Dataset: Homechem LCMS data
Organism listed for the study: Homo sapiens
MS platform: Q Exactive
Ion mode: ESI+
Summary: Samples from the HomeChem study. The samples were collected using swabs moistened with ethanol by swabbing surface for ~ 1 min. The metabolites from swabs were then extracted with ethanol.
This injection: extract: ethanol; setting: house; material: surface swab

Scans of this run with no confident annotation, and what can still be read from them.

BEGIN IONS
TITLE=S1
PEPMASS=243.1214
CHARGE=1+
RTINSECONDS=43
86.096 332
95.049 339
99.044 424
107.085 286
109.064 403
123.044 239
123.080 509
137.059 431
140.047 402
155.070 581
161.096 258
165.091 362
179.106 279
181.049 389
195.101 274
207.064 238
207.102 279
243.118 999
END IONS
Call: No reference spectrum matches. No formula scored well. Mass differences fit CH2O2 + H2O to 179.106. Small ions: 107.085 C8H11+, 86.096 C5H12N+. Commonly read as 86.096 (leucine or isoleucine immonium), though other structures fit.

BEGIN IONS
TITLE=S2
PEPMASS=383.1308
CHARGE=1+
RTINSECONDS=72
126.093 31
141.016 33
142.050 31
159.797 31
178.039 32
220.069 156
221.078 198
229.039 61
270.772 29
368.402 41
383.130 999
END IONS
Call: Best ion formula, uncertain: C16H24NaO9+. (p = 0.87).
Fragment ions: 141.016 C4H6NaO4+ | 220.069 C10H13NaO4+• | 221.078 C10H14NaO4+ (loss of C6H10O5) | 383.130 C16H24NaO9+ (precursor)

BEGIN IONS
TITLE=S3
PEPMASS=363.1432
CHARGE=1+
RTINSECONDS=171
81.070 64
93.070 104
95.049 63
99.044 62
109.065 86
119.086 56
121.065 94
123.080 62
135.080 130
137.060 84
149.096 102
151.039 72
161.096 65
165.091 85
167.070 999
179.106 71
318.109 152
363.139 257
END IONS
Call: Likely formula C19H22O7 ([M+H]+, ion C19H23O7+). (p = 0.74).
Fragment ions: 81.070 C6H9+ | 93.070 C7H9+ | 95.049 C6H7O+ | 99.044 C5H7O2+ | 109.065 C7H9O+ | 119.086 C9H11+ | 121.065 C8H9O+ | 137.060 C8H9O2+ | 149.096 C10H13O+ | 151.039 C8H7O3+ | 161.096 C11H13O+ | 165.091 C10H13O2+ (loss of C9H10O5) | 167.070 C9H11O3+ (loss of C10H12O4) | 179.106 C11H15O2+ (loss of C8H8O5) | 318.109 C17H18O6+• | 363.139 C19H23O7+ (precursor)

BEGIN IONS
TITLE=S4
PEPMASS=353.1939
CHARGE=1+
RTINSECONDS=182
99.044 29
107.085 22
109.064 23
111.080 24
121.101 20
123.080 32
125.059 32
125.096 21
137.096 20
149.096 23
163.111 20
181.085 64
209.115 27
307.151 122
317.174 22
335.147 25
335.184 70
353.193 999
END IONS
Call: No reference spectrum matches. Ranked ion formulas (unconfirmed): C17H30NaO6+ (score 0.09, explains 91%). Mass differences fit H2O to 335.184, 2 H2O to 317.174, C2H6O to 307.151. Small ions: 107.085 C8H11+, 99.044 C5H7O2+.

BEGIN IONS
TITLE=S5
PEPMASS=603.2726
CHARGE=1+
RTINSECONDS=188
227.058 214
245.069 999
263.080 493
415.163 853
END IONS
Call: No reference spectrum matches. Ranked ion formulas (unconfirmed): C31H43N2O8S+ (score 0.12, explains 86%).

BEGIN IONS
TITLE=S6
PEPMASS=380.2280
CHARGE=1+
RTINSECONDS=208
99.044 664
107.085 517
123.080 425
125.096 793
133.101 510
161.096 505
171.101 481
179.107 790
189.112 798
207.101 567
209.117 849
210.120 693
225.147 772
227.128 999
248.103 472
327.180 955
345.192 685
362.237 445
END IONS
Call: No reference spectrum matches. Ranked ion formulas (unconfirmed): C17H34NO8+ (score 0.43, explains 79%). Mass differences fit H2O + NH3 to 345.192. Small ions: 133.101 C10H13+, 107.085 C8H11+.

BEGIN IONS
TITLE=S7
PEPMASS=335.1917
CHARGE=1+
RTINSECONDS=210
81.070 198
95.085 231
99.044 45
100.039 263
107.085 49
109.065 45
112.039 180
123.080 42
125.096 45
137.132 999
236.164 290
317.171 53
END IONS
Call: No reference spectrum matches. Ranked ion formulas (unconfirmed): C13H27N4O6+ (score 0.13, explains 88%). Small ions: 112.039 C5H6NO2+, 100.039 C4H6NO2+, 95.085 C7H11+, 81.070 C6H9+.

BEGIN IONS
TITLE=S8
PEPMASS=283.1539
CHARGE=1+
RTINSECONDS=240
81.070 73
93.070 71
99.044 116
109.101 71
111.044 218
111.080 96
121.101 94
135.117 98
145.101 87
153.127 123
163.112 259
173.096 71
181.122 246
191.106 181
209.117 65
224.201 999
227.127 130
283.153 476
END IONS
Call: Composition C15H23O5+; not identified further. (p = 0.99).
Fragment ions: 81.070 C6H9+ | 93.070 C7H9+ (loss of C8H14O5) | 99.044 C5H7O2+ (loss of C10H16O3) | 109.101 C8H13+ (loss of C7H10O5) | 111.044 C6H7O2+ (loss of C9H16O3) | 111.080 C7H11O+ (loss of C8H12O4) | 135.117 C10H15+ (loss of C5H8O5) | 145.101 C11H13+ (loss of C4H10O5) | 153.127 C10H17O+ (loss of C5H6O4) | 163.112 C11H15O+ (loss of C4H8O4) | 173.096 C12H13O+ (loss of C3H10O4) | 181.122 C11H17O2+ (loss of C4H6O3) | 191.106 C12H15O2+ (loss of C3H8O3) | 209.117 C12H17O3+ (loss of C3H6O2) | 227.127 C12H19O4+ (loss of C3H4O) | 283.153 C15H23O5+ (precursor)

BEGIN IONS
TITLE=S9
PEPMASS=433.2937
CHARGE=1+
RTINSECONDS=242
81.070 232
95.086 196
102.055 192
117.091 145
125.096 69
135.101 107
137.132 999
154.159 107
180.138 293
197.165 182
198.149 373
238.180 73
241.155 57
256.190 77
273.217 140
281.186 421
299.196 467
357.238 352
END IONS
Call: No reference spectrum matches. No formula scored well. Small ions: 154.159 C10H20N+, 137.132 C10H17+, 135.101 C6H15O3+, 102.055 C4H8NO2+, 95.086 C7H11+, 81.070 C6H9+.

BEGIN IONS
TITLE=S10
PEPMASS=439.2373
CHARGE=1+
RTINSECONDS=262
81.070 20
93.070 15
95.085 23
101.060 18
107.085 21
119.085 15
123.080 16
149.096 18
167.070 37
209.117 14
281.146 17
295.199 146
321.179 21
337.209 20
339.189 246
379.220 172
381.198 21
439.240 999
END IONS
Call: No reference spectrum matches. No formula scored well. Small ions: 119.085 C9H11+, 107.085 C8H11+, 95.085 C7H11+, 93.070 C7H9+, 81.070 C6H9+.

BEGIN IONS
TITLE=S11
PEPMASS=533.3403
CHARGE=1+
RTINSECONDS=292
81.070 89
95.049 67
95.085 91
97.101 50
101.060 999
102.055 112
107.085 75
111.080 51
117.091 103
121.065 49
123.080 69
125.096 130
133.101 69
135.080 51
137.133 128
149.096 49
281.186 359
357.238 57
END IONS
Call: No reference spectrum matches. No formula scored well. Small ions: 137.133 C10H17+, 133.101 C10H13+, 107.085 C8H11+, 102.055 C4H8NO2+, 97.101 C7H13+, 95.085 C7H11+, 81.070 C6H9+.

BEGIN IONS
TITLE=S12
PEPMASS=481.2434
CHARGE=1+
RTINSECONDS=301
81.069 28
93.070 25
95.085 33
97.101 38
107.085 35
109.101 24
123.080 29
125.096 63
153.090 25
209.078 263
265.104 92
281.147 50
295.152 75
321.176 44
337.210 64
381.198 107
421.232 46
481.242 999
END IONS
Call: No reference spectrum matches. No formula scored well. Small ions: 109.101 C8H13+, 107.085 C8H11+, 97.101 C7H13+, 95.085 C7H11+, 93.070 C7H9+, 81.069 C6H9+.

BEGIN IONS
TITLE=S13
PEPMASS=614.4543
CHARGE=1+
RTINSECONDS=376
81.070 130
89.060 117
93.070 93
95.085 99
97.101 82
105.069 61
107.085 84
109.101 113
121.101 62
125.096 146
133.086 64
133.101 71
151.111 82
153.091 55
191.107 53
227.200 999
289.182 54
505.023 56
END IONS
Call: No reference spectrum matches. Ranked ion formulas (unconfirmed): C34H65NO6P+ (score 0.39, explains 96%). Small ions: 133.101 C10H13+, 133.086 C6H13O3+, 109.101 C8H13+, 107.085 C8H11+, 105.069 C8H9+, 97.101 C7H13+, 95.085 C7H11+, 93.070 C7H9+, 89.060 C4H9O2+, 81.070 C6H9+.
